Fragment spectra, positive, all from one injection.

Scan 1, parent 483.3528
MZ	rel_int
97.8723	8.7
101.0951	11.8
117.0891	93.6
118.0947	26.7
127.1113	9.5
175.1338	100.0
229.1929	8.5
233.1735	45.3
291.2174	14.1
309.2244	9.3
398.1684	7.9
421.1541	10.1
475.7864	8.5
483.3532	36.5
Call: Ion formula probably C24H51O9+. This scan alone may not settle the call. Observed at 272 s.

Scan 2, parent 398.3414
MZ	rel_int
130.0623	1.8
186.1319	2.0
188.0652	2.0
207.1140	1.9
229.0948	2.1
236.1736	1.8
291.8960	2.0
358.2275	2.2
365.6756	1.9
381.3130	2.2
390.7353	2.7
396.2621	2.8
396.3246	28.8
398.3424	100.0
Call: Ion formula probably C27H44NO+. Observed at 266 s.

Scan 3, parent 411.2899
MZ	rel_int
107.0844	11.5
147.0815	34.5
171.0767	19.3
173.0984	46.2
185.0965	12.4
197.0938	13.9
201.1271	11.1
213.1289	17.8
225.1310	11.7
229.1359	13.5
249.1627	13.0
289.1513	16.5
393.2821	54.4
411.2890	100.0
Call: Ion formula probably C27H39O3+. This scan alone may not settle the call. Observed at 260 s.

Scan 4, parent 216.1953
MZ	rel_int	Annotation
86.0591	7.5	C4H8NO+
95.0859	8.0	C7H11+
125.0924	9.0
131.0897	7.0
133.1078	8.5
146.9722	7.3
151.1460	7.5
156.1736	32.6	C10H22N+ loss of C2H4O2
170.1501	12.8
174.1838	100.0	C10H24NO+ loss of C2H2O
175.1884	32.3
176.1898	7.5
184.0568	8.8
216.1958	99.3	precursor
Call: C12H26NO2+; most likely C12H25NO2 as [M+H]+. No structure assigned. Estimated probability 0.82. Observed at 275 s.
Ranked candidates for C12H25NO2 [M+H]+: CC(=O)NCCCCCCCCCCO (in silico) (13%); not listed (87%)

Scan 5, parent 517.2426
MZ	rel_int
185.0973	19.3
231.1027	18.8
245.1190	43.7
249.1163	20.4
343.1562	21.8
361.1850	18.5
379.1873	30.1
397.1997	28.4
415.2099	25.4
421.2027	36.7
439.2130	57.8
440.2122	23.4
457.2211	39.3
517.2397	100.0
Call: C28H37O9+; most likely C28H36O9 as [M+H]+. No structure assigned. Observed at 266 s.

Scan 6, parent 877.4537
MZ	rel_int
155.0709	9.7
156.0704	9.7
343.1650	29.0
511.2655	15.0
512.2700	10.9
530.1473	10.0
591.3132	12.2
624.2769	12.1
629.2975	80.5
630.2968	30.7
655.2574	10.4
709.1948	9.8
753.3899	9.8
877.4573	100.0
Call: By mass alone: 155.0709 C8H11O3+. Observed at 279 s.

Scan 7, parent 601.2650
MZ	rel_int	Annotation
89.0584	9.7
133.0847	14.6
177.1131	11.5
183.1398	7.4
243.1122	6.2	C14H15N2O2+
271.1412	7.1
285.1256	10.8
299.1402	100.0	C17H19N2O3+
300.1427	17.4
301.1523	15.6	C17H21N2O3+
303.1342	20.5	C16H19N2O4+
304.1418	6.8
581.2962	7.1
601.2697	6.2	precursor
Call: Ion formula probably C33H37N4O7+. Likely class: Tetrapyrroles and derivatives. Estimated probability 0.82. Observed at 279 s.
Ranked candidates for C33H36N4O7 [M+H]+: C=CC1=C(C)C(=Cc2[nH]c(CC3=C(CCC(=O)O)C4(C)OC5(C=C4N3)NC(=O)C(C)=C5C=C)c(CCC(=O)O)c2C)NC1=O (5%); C=CC1=C(C)C(=Cc2[nH]c(Cc3[nH]c(C=C4NC(=O)C(C)=C4C=C)c(C)c3CCC(=O)O)c(CCC(=O)O)c2C)N(O)C1=O (4%); C=CC1=C(C)C(=Cc2[nH]c(Cc3[nH]c(C=C4NC(=O)C(C)=C4C=C)c(C)c3CCC(=O)O)c(CCC(=O)O)c2C)[NH+]([O-])C1=O (4%); not listed (87%)

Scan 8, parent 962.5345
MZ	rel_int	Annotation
215.1804	5.6
321.2579	3.6
339.2677	6.6	C24H35O+
357.2784	100.0	C24H37O2+
358.2822	21.5
375.2936	6.0	C21H43O3S+
392.3168	38.8
393.3208	9.6
397.2725	51.9	C26H37O3+
398.2736	8.7
490.2849	21.9
491.2896	6.1
495.2402	3.3
863.1435	2.8
Call: Ion formula probably C48H84NO14S2+. Another ion of the same compound would help confirm this. Estimated probability 0.83. Observed at 271 s.

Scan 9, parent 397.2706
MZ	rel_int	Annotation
87.0423	1.6
133.1047	2.0
149.1323	1.8	C11H17+
211.1465	1.8
215.1791	2.0	C16H23+
229.1929	2.7
243.2132	1.7
289.1556	3.0
336.1444	2.1
357.2773	18.7
358.2780	2.4
395.1924	2.6
395.2903	4.2
397.2704	100.0	precursor
Call: Ion formula probably C24H38NaO3+. Likely class: Steroids and steroid derivatives. Estimated probability 0.86. Observed at 272 s.

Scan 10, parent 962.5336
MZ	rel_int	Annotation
215.1793	4.5	C16H23+
321.2538	3.9
339.2669	7.4	C24H35O+
340.2824	3.7
357.2786	100.0	C24H37O2+
358.2820	25.8
392.3152	51.4	C24H42NO3+
393.3173	7.8
397.2706	56.3	C26H37O3+
398.2769	12.9
490.2826	26.0
491.2867	9.6
495.2430	5.7
882.5846	3.4
Call: Ion formula probably C48H84NO14S2+. Another ion of the same compound would help confirm this. Estimated probability 0.78. Observed at 274 s.

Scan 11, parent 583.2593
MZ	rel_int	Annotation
89.0575	12.3
175.0759	9.0	C11H11O2+
210.1176	7.5
285.1227	7.5	C16H17N2O3+
297.1237	52.5	C17H17N2O3+
298.1264	19.5
299.1382	24.8	C17H19N2O3+
301.1549	8.6	C17H21N2O3+
327.1946	9.6	C21H27O3+
390.1820	8.6
450.2098	7.5
580.3561	8.0
581.3041	14.6
583.2527	100.0	precursor
Call: Ion formula probably C33H35N4O6+. This scan alone may not settle the call. Estimated probability 0.80. Observed at 279 s.

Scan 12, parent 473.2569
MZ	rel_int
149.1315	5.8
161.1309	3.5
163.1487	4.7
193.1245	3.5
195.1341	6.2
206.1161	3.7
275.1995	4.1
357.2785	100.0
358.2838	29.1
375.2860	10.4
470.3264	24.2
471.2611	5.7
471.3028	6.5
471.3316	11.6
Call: Ion formula C24H41O7S+; adduct and structure open. This scan alone may not settle the call. Much of the strong signal is not assigned to this ion. Observed at 268 s.

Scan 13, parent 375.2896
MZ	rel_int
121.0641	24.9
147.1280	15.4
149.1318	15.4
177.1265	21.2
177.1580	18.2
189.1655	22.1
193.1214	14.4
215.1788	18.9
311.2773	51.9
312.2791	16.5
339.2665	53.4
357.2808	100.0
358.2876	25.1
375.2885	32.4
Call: Ion formula C24H39O3+; adduct and structure open. Observed at 274 s.

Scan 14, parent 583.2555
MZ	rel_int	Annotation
89.0590	10.8
133.0856	12.4
177.1108	10.3
211.1212	4.7	C14H15N2+
239.1142	4.2	C10H15N4O3+
269.1291	6.5	C16H17N2O2+
282.2014	4.4
285.1211	5.7	C16H17N2O3+
297.1240	41.2	C17H17N2O3+
299.1369	7.8	C17H19N2O3+
330.1575	4.2	C21H20N3O+
580.3647	8.9
581.3711	4.9
583.2543	100.0	precursor
Call: C33H35N4O6+; most likely C33H34N4O6 as [M+H]+. No structure assigned. Estimated probability 0.79. Observed at 280 s.

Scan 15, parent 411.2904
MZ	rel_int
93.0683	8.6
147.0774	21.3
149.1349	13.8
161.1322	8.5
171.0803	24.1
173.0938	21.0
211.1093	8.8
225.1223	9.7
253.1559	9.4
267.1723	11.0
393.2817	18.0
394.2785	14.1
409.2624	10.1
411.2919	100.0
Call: By mass alone: 161.1322 C12H17+. Observed at 259 s.

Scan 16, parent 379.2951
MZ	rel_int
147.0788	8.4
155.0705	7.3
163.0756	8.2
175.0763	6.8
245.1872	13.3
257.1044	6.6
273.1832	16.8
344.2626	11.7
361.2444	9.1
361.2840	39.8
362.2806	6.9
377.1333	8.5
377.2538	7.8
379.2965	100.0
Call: Ion formula probably C22H39N2O3+. Observed at 278 s.

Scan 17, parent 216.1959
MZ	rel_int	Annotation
86.0547	5.3
107.0838	6.5
129.0738	6.3
143.1049	5.0
156.1764	5.3
159.1229	6.3
170.1524	15.6
174.1855	100.0	C10H24NO+ loss of C2H2O
175.1900	9.9
187.1501	4.6
188.1633	11.6	C10H22NO2+ loss of C2H4
198.1823	12.1
199.1127	4.8
216.1959	68.6	precursor
Call: C12H26NO2+; most likely C12H25NO2 as [M+H]+. No structure assigned. This scan alone may not settle the call. Estimated probability 0.91. Observed at 277 s.
Ranked candidates for C12H25NO2 [M+H]+: CC(=O)NCCCCCCCCCCO (in silico) (9%); CCCCCCCCN(CCO)C(C)=O (in silico) (5%); not listed (86%)

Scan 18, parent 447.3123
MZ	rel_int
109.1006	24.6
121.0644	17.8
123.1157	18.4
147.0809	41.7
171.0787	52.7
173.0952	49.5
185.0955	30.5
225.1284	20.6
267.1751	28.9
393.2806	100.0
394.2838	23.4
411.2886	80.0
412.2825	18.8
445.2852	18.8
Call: Ion formula probably C27H43O5+. This scan alone may not settle the call. Observed at 261 s.

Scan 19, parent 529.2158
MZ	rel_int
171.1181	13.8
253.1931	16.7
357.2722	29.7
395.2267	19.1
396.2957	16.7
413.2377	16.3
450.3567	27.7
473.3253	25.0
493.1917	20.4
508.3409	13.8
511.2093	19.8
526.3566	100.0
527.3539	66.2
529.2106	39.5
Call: Precursor loses 2 H2O to 493.1917. Observed at 274 s.

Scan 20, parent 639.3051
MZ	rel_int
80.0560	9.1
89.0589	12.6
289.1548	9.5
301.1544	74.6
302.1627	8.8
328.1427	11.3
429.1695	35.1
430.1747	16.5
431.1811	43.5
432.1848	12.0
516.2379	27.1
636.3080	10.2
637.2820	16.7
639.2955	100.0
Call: By mass alone: 89.0589 C4H9O2+. Possible markers: 89.0589 (polyethylene glycol unit). Observed at 266 s.

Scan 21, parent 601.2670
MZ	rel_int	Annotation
89.0569	9.1
155.0715	3.4
177.1109	5.7
183.1382	5.4	C11H19O2+
226.1043	4.2
255.1090	4.7	C10H15N4O4+
271.1436	9.2	C16H19N2O2+
299.0909	3.7
299.1389	100.0	C17H19N2O3+
300.1414	21.8
301.1524	13.6	C17H21N2O3+
303.1351	20.2	C16H19N2O4+
356.2586	3.7
598.2720	3.9
Call: Ion formula probably C33H37N4O7+. This scan alone may not settle the call. Estimated probability 0.81. Observed at 279 s.

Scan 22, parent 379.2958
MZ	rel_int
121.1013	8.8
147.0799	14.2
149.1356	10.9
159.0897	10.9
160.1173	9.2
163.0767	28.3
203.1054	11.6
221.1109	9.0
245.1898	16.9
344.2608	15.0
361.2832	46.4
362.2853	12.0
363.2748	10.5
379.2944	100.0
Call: Ion formula probably C22H39N2O3+. Observed at 275 s.

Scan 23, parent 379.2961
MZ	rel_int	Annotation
119.0845	11.8	C9H11+
129.0695	10.5	C10H9+
159.1156	16.4	C12H15+
163.0762	9.8
199.1446	9.5	C10H19N2O2+
273.1822	12.5
319.1478	11.2
344.2592	12.9	C22H34NO2+ loss of H2O + NH3
345.2601	11.5
359.2407	8.3
361.2285	13.2
361.2845	100.0	C22H37N2O2+ loss of H2O
362.2856	22.7
379.2961	88.3	precursor
Call: Ion formula probably C22H39N2O3+. This scan alone may not settle the call. Estimated probability 0.81. Observed at 278 s.

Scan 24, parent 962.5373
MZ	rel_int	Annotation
243.2118	3.8
339.2671	8.2	C24H35O+
357.2788	100.0	C24H37O2+
358.2821	23.2
359.2884	5.2
375.2892	7.1	C24H39O3+
392.3166	58.0
393.3181	9.0
397.2715	54.2	C26H37O3+
398.2750	14.1
490.2857	21.9	C20H44NO12+
491.2945	4.8
869.5236	4.0	C47H81O10S2+ loss of CH3NO4
962.5429	2.9
Call: Ion formula probably C48H84NO14S2+. Another ion of the same compound would help confirm this. Estimated probability 0.66. Observed at 273 s.

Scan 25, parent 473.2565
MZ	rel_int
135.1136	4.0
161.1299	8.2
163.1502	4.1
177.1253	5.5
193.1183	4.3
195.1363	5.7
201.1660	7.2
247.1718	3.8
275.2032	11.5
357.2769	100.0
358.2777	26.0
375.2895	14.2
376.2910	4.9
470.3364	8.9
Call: Ion formula C24H41O7S+; adduct and structure open. This scan alone may not settle the call. Much of the strong signal is not assigned to this ion. Observed at 269 s.

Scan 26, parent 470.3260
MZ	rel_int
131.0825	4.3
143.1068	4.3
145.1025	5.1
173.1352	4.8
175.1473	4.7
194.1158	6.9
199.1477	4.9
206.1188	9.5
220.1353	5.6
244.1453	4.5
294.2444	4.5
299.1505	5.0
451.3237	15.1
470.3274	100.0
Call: By mass alone: 143.1068 C8H15O2+. Observed at 265 s.

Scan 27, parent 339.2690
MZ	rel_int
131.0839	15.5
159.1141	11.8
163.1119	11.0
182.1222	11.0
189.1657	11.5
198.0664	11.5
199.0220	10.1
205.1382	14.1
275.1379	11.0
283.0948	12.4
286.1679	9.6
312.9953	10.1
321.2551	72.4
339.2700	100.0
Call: Candidate ion formulas, none certain: C24H35O+ (25% of fragment height). Under C24H35O+: main product ions: 321.2551 C24H33+, 163.1119 C11H15O+. Observed at 271 s.

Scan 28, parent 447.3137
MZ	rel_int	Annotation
109.1013	27.9	C8H13+
147.0777	54.9
171.0785	45.3
173.0951	64.9	C12H13O+
175.1104	18.1	C12H15O+
187.1117	37.9	C13H15O+
211.1104	20.8	C15H15O+
233.1928	25.9
267.1745	21.1
375.2667	19.4	C27H35O+ loss of H8O4
393.2787	93.9	C27H37O2+ loss of 3 H2O
394.2782	37.5
411.2886	100.0	C27H39O3+ loss of 2 H2O
412.2930	33.4
Call: Ion formula probably C27H43O5+. This scan alone may not settle the call. Estimated probability 0.71. Observed at 259 s.
Ranked candidates for C27H42O5 [M+H]+: 3-Dehydro-2-deoxyecdysone, CC(C(O)CCC(C)(C)O)C1CCC2(O)C3=CC(=O)C4CC(=O)CCC4(C)C3CCC12C (19%); not listed (81%)

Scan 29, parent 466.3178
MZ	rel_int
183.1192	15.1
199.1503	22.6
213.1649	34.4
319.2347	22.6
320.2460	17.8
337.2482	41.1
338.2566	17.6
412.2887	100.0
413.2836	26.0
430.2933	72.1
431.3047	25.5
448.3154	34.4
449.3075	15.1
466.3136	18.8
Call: Ion formula C26H44NO6+; adduct and structure open. Observed at 262 s.

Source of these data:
Source: Homo sapiens
Acquired on: maXis
Preparation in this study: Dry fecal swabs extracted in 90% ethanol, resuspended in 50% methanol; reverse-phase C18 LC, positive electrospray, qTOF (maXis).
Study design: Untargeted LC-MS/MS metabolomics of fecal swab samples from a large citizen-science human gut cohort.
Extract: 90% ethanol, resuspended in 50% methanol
Material: feces
Project: AmericanGut3K dataset
MassIVE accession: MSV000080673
